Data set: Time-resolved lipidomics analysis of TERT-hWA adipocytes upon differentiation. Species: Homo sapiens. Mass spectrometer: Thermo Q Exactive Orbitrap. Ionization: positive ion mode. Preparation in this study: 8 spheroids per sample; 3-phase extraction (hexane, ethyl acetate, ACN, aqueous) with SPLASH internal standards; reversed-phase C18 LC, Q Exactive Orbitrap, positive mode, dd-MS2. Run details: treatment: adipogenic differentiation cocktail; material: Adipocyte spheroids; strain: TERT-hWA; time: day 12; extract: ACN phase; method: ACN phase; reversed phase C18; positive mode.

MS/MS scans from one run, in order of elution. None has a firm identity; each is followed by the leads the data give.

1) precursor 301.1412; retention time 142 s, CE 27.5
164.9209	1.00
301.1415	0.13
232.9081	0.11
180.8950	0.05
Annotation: Composition C16H22NaO4+; not identified further. Another ion of the same compound would help confirm this. Some main peaks are unassigned, so the spectrum may be mixed. The spectrum may be mixed.

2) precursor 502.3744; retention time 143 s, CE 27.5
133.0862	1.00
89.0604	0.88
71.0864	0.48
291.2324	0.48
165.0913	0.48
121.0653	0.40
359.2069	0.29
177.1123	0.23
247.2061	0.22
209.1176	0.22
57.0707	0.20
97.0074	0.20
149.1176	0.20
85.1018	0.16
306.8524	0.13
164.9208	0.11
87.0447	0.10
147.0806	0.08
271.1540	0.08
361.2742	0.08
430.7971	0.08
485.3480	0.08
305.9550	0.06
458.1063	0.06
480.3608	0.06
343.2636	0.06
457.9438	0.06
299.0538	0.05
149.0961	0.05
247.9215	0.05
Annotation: Tentatively CCCCCCCCCc1ccc(OCCOCCOCCOCCOCCOCCO)cc1 or a related isomer (C27H48O7, [M+NH4]+). Likely class: Phenol ethers.
Structure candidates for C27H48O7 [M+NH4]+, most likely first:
  CCCCCCCCCc1ccc(OCCOCCOCCOCCOCCOCCO)cc1: 0.41
  CCCCCCC(C)(C)c1ccc(OCCOCCOCCOCCOCCOCCO)cc1: 0.15
  CCCCCCCCCc1ccccc1OCCOCCOCCOCCOCCOCCO: 0.05
  something else: 0.39
Peak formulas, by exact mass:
  485.3480: C27H49O7+
  359.2069: C18H31O7+
  271.1540: C14H23O5+
  247.2061: C17H27O+
  209.1176: C12H17O3+
  165.0913: C10H13O2+
  149.1176: C7H17O3+
  149.0961: C10H13O+
  147.0806: C10H11O+
  121.0653: C8H9O+
  87.0447: C4H7O2+
  85.1018: C6H13+
  71.0864: C5H11+
  57.0707: C4H9+

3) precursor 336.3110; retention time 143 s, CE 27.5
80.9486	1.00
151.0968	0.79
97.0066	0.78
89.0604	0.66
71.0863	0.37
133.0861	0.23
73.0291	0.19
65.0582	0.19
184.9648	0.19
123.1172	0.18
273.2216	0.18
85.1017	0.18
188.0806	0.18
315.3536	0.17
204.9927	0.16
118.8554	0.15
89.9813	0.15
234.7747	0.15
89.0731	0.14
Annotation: Best ion formula, uncertain: C18H42NO4+. The spectrum may be mixed.

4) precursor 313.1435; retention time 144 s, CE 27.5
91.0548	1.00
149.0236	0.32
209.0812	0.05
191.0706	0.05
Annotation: Likely Benzyl butyl phthalate, CCCCOC(=O)c1ccccc1C(=O)OCc1ccccc1 or a close isomer (C19H20O4, [M+H]+). Likely class: Benzene and substituted derivatives.
Structure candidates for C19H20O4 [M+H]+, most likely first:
  Benzyl butyl phthalate, CCCCOC(=O)c1ccccc1C(=O)OCc1ccccc1: 0.83
  something else: 0.17
Peak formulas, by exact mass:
  209.0812: C11H13O4+
  191.0706: C11H11O3+
  149.0236: C8H5O3+
  91.0548: C7H7+

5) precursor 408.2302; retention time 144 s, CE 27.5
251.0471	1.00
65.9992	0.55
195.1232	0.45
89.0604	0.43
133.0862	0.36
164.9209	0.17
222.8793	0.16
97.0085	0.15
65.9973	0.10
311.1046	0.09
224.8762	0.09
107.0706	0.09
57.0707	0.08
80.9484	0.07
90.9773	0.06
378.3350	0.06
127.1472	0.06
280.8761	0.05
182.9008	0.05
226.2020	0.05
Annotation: Low-mass fragments fit 133.0862 C6H13O3+, 107.0706 C4H11O3+, 89.0604 C4H9O2+. The spectrum may be mixed.

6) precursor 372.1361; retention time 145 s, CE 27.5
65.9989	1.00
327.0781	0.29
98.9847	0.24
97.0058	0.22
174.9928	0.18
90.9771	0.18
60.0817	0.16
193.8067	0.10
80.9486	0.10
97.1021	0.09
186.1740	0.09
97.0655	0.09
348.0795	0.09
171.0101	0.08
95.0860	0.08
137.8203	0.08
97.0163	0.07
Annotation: Low-mass fragments fit 97.0655 C6H9O+, 95.0860 C7H11+. The spectrum may be mixed.

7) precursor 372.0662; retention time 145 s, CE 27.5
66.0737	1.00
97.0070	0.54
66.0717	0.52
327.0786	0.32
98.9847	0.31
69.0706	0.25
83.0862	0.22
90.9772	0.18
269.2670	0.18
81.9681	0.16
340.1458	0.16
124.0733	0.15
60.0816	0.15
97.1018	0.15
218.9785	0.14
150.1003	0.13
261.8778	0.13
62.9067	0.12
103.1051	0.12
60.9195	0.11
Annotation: Reads as inorganic or metal-containing ion. This scan alone may not settle the call. The spectrum may be mixed.

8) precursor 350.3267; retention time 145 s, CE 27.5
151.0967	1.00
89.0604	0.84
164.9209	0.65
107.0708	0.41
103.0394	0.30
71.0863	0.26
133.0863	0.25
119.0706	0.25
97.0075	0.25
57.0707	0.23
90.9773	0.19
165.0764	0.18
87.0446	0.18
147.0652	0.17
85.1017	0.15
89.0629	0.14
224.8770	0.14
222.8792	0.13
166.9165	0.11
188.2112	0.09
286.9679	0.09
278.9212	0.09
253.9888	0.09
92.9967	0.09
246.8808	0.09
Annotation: Likely formula C19H40O4 ([M+NH4]+, ion C19H44NO4+). Likely class: Organooxygen compounds. The spectrum may be mixed.
Structure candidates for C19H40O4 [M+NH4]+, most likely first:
  2-[2-(2-tridecoxyethoxy)ethoxy]ethanol, CCCCCCCCCCCCCOCCOCCOCCO: 0.49
  2-[2-(2-tridecan-2-yloxyethoxy)ethoxy]ethanol, CCCCCCCCCCCC(C)OCCOCCOCCO: 0.05
  something else: 0.46
Peak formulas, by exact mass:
  151.0967: C6H15O4+
  119.0706: C5H11O3+
  107.0708: C4H11O3+
  103.0394: C4H7O3+
  87.0446: C4H7O2+
  85.1017: C6H13+
  71.0863: C5H11+
  57.0707: C4H9+

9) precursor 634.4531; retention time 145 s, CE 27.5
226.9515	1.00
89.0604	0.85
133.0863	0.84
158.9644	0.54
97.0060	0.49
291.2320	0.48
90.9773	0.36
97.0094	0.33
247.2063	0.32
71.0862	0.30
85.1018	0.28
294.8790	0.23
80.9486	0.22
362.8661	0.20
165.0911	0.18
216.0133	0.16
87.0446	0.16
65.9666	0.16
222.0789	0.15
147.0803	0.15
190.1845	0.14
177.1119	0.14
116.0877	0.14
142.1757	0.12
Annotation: Likely Nonoxynol-9, CCCCCCCCCc1ccc(OCCOCCOCCOCCOCCOCCOCCOCCOCCO)cc1 (C33H60O10, [M+NH4]+). Some main peaks are unassigned, so the spectrum may be mixed.

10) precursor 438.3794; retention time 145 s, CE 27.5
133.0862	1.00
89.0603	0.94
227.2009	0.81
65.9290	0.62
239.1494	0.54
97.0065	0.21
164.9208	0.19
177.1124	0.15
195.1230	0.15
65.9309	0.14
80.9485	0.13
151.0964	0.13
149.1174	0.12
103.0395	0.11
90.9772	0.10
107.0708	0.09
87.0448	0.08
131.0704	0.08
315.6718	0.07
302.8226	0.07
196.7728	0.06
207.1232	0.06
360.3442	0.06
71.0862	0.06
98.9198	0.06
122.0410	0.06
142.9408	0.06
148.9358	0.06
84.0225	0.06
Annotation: Likely formula C23H48O6 ([M+NH4]+, ion C23H52NO6+). Likely class: Organooxygen compounds. This scan alone may not settle the call.
Structure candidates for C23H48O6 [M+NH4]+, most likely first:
  2-[2-[2-[2-(2-tridecoxyethoxy)ethoxy]ethoxy]ethoxy]ethanol, CCCCCCCCCCCCCOCCOCCOCCOCCOCCO: 0.25
  CCCCCCCCCCCC(C)OCCOCCOCCOCCOCCO (in silico): 0.04
  something else: 0.71
Peak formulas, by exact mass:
  239.1494: C10H23O6+
  227.2009: C14H27O2+
  207.1232: C9H19O5+
  195.1230: C8H19O5+
  151.0964: C6H15O4+
  149.1174: C7H17O3+
  131.0704: C6H11O3+
  107.0708: C4H11O3+
  103.0395: C4H7O3+
  87.0448: C4H7O2+
  71.0862: C5H11+

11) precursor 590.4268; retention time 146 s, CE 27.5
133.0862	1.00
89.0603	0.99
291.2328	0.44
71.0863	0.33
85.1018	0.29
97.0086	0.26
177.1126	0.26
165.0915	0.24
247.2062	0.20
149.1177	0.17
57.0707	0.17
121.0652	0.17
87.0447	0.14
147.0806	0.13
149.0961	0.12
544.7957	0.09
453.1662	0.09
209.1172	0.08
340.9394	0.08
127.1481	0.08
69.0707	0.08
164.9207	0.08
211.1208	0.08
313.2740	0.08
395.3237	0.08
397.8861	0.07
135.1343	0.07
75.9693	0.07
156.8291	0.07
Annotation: Tentatively CCCCCCCCCc1ccc(OCCOCCOCCOCCOCCOCCOCCOCCO)cc1 or a related isomer (C31H56O9, [M+NH4]+). Likely class: Phenol ethers.
Structure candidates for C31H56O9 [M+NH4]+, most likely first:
  CCCCCCCCCc1ccc(OCCOCCOCCOCCOCCOCCOCCOCCO)cc1: 0.42
  CCCCCCC(C)(C)c1ccc(OCCOCCOCCOCCOCCOCCOCCOCCO)cc1: 0.07
  CCC(C)CCC(CC)c1ccc(OCCOCCOCCOCCOCCOCCOCCOCCO)cc1: 0.03
  something else: 0.48
Peak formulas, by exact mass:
  313.2740: C19H37O3+
  291.2328: C19H31O2+
  247.2062: C17H27O+
  209.1172: C12H17O3+
  165.0915: C10H13O2+
  149.1177: C7H17O3+
  149.0961: C10H13O+
  147.0806: C10H11O+
  127.1481: C9H19+
  121.0652: C8H9O+
  87.0447: C4H7O2+
  85.1018: C6H13+
  71.0863: C5H11+
  69.0707: C5H9+
  57.0707: C4H9+

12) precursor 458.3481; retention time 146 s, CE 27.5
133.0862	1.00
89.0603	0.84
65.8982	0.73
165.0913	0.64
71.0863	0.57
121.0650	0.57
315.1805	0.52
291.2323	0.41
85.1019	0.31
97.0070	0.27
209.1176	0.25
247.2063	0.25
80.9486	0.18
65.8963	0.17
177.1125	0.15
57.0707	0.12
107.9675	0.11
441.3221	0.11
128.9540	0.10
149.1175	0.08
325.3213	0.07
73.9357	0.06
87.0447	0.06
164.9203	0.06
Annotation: Tentatively CCCCCCCCCc1ccc(OCCOCCOCCOCCOCCO)cc1 or a related isomer (C25H44O6, [M+NH4]+).
Structure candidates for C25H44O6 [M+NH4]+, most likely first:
  CCCCCCCCCc1ccc(OCCOCCOCCOCCOCCO)cc1: 0.17
  CCCCCCC(C)(C)c1ccc(OCCOCCOCCOCCOCCO)cc1: 0.13
  something else: 0.70
Peak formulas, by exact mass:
  441.3221: C25H45O6+
  315.1805: C16H27O6+
  247.2063: C17H27O+
  209.1176: C12H17O3+
  165.0913: C10H13O2+
  149.1175: C7H17O3+
  121.0650: C8H9O+
  87.0447: C4H7O2+
  85.1019: C6H13+
  71.0863: C5H11+
  57.0707: C4H9+

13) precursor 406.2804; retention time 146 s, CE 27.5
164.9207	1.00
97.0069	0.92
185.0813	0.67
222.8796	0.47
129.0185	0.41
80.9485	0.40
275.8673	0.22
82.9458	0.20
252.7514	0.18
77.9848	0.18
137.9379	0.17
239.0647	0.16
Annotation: Best ion formula, uncertain: C20H40NO7+. Some main peaks are unassigned, so the spectrum may be mixed.

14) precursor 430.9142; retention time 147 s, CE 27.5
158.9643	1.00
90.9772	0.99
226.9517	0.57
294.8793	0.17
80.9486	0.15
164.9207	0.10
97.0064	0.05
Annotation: Likely salt cluster ion: C6H6O12Na7+.

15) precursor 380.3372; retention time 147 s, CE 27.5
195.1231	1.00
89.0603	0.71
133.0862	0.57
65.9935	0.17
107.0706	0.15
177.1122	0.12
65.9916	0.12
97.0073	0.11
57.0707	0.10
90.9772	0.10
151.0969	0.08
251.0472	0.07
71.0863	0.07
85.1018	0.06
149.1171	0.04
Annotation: Tentatively 3,6,9,12-Tetraoxatetracosan-1-ol, CCCCCCCCCCCCOCCOCCOCCOCCO or a related isomer (C20H42O5, [M+NH4]+). Likely class: Organooxygen compounds.
Structure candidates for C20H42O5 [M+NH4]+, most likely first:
  3,6,9,12-Tetraoxatetracosan-1-ol, CCCCCCCCCCCCOCCOCCOCCOCCO: 0.67
  2-[2-[2-(2-dodecan-2-yloxyethoxy)ethoxy]ethoxy]ethanol, CCCCCCCCCCC(C)OCCOCCOCCOCCO: 0.09
  2-[2-[2-(2-dodecan-3-yloxyethoxy)ethoxy]ethoxy]ethanol, CCCCCCCCCC(CC)OCCOCCOCCOCCO: 0.06
  something else: 0.18
Peak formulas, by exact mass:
  195.1231: C8H19O5+
  151.0969: C6H15O4+
  149.1171: C7H17O3+
  107.0706: C4H11O3+
  85.1018: C6H13+
  71.0863: C5H11+
  57.0707: C4H9+
